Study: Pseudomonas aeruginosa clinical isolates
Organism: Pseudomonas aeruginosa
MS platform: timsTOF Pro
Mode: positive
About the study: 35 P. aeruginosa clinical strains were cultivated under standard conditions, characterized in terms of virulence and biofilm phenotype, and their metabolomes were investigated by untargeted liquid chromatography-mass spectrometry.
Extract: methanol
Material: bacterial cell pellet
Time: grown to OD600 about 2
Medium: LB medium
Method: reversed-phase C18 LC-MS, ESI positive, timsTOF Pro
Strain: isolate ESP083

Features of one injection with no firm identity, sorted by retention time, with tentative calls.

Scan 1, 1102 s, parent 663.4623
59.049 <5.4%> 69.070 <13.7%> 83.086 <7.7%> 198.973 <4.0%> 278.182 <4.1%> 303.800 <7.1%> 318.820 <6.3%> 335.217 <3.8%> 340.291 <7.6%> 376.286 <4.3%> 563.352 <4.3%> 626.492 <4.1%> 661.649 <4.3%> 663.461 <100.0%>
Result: By mass alone: 83.086 C6H11+, 69.070 C5H9+, 59.049 C3H7O+.

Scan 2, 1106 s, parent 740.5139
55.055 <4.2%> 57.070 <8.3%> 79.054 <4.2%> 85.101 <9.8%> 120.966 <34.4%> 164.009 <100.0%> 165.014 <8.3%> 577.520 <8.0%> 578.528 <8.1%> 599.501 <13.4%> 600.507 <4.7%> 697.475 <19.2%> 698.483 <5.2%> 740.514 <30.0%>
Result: By mass alone: 85.101 C6H13+, 57.070 C4H9+.

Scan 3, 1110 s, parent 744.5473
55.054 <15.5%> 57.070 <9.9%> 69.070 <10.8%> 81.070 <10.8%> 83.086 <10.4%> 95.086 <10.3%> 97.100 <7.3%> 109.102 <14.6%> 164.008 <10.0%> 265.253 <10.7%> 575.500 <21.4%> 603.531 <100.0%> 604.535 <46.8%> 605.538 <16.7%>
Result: By mass alone: 109.102 C8H13+, 83.086 C6H11+, 81.070 C6H9+, 69.070 C5H9+, 57.070 C4H9+.
